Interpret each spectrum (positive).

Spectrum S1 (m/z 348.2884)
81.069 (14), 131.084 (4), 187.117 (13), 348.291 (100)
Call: The ion is C22H38NO2+. tR 2.1 min.

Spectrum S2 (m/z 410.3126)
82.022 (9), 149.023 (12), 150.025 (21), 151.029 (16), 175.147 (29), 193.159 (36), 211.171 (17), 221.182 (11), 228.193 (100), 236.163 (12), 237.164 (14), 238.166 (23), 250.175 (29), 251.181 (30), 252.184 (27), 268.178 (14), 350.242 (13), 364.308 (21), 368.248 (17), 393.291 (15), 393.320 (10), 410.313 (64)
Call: Losses from the precursor: CH2O2 to 364.308. tR 3.4 min.

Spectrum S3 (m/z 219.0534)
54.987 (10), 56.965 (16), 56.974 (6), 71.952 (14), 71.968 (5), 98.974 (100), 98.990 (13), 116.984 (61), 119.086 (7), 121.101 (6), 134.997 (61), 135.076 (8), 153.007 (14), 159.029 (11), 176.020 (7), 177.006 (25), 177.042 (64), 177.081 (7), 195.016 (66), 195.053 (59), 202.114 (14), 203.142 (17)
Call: Losses from the precursor: C2H2O to 177.042, C3H6 to 177.006. tR 0.2 min.

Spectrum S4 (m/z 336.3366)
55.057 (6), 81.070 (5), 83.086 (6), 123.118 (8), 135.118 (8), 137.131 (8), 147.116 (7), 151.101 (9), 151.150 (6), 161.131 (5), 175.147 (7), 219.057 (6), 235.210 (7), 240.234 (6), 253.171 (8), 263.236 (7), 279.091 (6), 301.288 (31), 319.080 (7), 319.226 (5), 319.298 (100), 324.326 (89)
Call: By mass alone: 135.118 C10H15+, 83.086 C6H11+, 81.070 C6H9+. tR 4.1 min.

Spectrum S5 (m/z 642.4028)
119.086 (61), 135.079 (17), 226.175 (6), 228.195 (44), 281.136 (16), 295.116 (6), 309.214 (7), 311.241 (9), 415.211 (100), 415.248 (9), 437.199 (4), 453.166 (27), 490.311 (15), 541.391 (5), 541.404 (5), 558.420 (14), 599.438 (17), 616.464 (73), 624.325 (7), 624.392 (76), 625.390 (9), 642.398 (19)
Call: Losses from the precursor: H2O to 624.392. By mass alone: 119.086 C9H11+. tR 0.6 min.

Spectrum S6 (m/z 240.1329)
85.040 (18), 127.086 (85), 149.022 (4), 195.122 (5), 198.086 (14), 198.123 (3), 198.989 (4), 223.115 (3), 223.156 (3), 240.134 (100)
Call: Ion formula probably C11H18N3O3+. (p = 0.59). tR 4.5 min.
Peaks:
  85.040: C3H5N2O+
  127.086: C6H11N2O+
  198.086: C8H12N3O3+ (loss of C3H6)
  240.134: C11H18N3O3+ (precursor)

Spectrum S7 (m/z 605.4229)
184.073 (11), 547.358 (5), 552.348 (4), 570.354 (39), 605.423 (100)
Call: The ion is C30H62NaO10+. Another ion of the same compound would help confirm this. tR 1.6 min.

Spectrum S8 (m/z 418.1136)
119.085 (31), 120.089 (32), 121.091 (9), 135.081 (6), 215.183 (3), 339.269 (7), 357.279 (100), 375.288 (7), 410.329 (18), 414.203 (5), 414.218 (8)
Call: By mass alone: 135.081 C9H11O+, 119.085 C9H11+. tR 0.6 min.

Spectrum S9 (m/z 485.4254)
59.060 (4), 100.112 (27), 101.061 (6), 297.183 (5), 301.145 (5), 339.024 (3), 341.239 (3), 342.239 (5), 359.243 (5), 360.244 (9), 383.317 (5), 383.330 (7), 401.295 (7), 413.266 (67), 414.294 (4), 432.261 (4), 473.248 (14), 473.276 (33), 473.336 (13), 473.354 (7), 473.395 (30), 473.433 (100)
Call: By mass alone: 101.061 C5H9O2+, 100.112 C6H14N+. tR 3.4 min.

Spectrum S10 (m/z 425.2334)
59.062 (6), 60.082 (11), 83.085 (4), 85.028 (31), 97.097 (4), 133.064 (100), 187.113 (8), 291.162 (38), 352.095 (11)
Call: By mass alone: 85.028 C4H5O2+. Possible markers: 85.028 (the acylcarnitine marker). Tentative formulas, best first: C27H29N4O+ (score 0.25, explains 71%). tR 1.2 min.

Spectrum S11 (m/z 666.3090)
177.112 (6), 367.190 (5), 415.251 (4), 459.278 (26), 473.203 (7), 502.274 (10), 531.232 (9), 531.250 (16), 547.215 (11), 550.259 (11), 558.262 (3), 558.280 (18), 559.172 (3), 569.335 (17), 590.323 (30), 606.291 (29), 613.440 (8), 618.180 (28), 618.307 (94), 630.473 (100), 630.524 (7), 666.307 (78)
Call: Losses from the precursor: CH4S to 618.307, C2H4O2 to 606.291. tR 1.2 min.

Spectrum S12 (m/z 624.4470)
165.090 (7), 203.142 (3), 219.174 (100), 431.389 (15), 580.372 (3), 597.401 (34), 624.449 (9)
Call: C35H62NO8+; most likely C35H58O8 as [M+NH4]+. No structure assigned. (p = 0.88). tR 3.2 min.
Structure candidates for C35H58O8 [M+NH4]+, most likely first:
  Cc1c(C)c2c(c(C)c1OC1OC(C(=O)O)C(O)C(O)C1O)CCC(C)(CCCC(C)CCCC(C)CCCC(C)C)O2 (in silico) 0.18
  other 0.82
Peaks:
  165.090: C10H13O2+
  219.174: C15H23O+
  431.389: C29H51O2+
  624.449: C35H62NO8+ (precursor)

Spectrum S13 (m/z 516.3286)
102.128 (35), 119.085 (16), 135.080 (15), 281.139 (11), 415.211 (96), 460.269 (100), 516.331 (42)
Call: By mass alone: 119.085 C9H11+, 102.128 C6H16N+. Tentative formulas, best first: C30H46NO6+ (score 0.10, explains 81%). tR 0.8 min.

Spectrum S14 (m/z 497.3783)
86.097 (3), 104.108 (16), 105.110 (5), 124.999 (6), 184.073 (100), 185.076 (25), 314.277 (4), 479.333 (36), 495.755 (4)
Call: A weak lead: LPC O-17:0, C25H54NO6P, [M+H]+. What was isolated is the M+1 isotope of that ion. (p = 0.57). tR 1.6 min.

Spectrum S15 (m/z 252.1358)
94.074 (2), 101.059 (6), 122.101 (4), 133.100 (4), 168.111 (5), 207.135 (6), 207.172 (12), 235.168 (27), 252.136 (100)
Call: The ion is C12H23KNO2+. Another ion of the same compound would help confirm this. tR 0.5 min.

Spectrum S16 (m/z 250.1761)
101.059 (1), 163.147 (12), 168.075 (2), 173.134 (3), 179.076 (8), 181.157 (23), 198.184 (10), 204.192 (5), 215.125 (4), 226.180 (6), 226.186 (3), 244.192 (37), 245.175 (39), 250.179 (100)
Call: Ion formula probably C13H25NNaO2+. Another ion of the same compound would help confirm this. tR 3.3 min.

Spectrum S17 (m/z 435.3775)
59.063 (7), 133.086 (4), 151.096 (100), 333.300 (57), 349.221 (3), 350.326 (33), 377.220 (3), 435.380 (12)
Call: Tentative formulas, best first: C23H51N2O5+ (score 0.10, explains 68%). tR 2.3 min.

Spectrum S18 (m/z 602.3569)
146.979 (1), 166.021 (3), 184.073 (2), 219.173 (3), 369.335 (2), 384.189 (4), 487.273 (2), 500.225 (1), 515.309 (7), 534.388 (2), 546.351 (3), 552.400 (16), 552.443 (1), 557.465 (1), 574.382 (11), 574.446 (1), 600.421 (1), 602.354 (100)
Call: The ion is C34H49N3NaO5+. This scan alone may not settle the call. tR 3.2 min.

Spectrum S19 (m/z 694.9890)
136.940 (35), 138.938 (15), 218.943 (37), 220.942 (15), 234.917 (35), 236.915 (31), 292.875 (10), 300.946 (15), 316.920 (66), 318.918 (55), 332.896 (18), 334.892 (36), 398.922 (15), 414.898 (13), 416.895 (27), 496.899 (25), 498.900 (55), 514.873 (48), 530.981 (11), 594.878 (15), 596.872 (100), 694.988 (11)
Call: Reads as inorganic or metal-containing ion. (p = 0.80). tR 0.4 min.

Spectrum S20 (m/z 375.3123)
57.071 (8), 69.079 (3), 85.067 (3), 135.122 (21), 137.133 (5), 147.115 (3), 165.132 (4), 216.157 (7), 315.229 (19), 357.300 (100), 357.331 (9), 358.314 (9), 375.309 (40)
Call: Losses from the precursor: H2O to 357.300. Tentative formulas, best first: C21H43O5+ (score 0.64, explains 40%); C22H39N4O+ (score 0.33, explains 51%). If right, neutral C21H42O5, [M+H]+. Assuming C21H43O5+: peaks explained: 357.300 C21H41O4+, 137.133 C10H17+, 57.071 C4H9+. tR 2.6 min.

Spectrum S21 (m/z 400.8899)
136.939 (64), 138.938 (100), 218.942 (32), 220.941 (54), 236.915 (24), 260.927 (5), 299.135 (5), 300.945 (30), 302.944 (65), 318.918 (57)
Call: Reads as inorganic or metal-containing ion. (p = 0.80). tR 0.4 min.

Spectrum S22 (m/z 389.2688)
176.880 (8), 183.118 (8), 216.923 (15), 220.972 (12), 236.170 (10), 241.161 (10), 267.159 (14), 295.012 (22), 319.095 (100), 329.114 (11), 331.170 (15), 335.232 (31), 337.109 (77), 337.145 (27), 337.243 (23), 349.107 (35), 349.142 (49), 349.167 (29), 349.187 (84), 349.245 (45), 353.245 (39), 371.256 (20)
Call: Ion formula probably C24H37O4+. tR 0.5 min.

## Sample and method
Organism or sample type: Mus musculus
Study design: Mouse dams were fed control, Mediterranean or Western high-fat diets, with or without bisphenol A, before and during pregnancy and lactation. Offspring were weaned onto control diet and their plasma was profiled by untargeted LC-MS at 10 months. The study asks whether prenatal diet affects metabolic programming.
Time: 10 months
Material: plasma
Treatment: maternal control diet, no BPA
Dataset: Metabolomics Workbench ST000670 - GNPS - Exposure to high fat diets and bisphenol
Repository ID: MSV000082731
